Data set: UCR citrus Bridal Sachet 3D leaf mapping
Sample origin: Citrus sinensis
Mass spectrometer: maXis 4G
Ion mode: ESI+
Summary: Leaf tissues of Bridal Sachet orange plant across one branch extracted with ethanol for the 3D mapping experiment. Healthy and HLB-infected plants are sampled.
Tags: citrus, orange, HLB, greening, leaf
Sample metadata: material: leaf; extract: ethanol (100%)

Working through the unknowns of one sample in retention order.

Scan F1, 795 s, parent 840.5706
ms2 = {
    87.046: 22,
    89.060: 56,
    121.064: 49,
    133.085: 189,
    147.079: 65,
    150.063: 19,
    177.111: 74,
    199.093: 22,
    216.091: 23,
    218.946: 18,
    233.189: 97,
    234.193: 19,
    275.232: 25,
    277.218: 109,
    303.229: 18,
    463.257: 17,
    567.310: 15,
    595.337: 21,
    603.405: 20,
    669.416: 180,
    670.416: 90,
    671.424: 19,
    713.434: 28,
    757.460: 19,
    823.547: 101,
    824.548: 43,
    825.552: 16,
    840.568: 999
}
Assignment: Likely formula C42H78O15 ([M+NH4]+, ion C42H82NO15+). A better scan would help confirm this. (p = 0.92).
Candidates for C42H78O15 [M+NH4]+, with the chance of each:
- Triton X-100.14, CC(C)(C)CC(C)(C)c1ccc(OCCOCCOCCOCCOCCOCCOCCOCCOCCOCCOCCOCCOCCOCCO)cc1 (0.09)
- CCCCCCCCc1ccc(OCCOCCOCCOCCOCCOCCOCCOCCOCCOCCOCCOCCOCCOCCO)cc1 (0.09)
- not listed (0.82)
Peak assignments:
- 89.060 = C4H9O2+
- 121.064 = C8H9O+
- 133.085 = C6H13O3+
- 147.079 = C10H11O+
- 177.111 = C8H17O4+
- 233.189 = C16H25O+
- 277.218 = C18H29O2+
- 303.229 = C20H31O2+
- 463.257 = C22H39O10+
- 603.405 = C32H59O10+
- 671.424 = C32H63O14+
- 713.434 = C34H65O15+
- 840.568 = C42H82NO15+ precursor

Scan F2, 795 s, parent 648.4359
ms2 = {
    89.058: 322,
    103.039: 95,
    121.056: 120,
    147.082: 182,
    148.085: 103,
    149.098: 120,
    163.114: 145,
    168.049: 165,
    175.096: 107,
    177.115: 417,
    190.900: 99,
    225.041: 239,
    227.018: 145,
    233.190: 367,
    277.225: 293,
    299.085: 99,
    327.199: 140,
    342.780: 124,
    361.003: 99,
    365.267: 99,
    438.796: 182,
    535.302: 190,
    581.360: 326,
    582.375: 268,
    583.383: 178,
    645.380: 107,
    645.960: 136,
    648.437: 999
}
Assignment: Low-mass fragments fit 103.039 C4H7O3+, 89.058 C4H9O2+.

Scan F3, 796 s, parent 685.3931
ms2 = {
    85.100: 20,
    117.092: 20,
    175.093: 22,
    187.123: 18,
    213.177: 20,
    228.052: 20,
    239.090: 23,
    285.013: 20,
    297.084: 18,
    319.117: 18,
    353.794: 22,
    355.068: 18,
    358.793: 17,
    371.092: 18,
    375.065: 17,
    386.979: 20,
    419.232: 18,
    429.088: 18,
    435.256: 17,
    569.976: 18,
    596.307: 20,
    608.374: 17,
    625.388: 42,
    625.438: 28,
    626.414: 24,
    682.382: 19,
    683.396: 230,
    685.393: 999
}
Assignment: Ion formula C34H62KO11+; adduct and structure open. This ion alone may not settle the call.
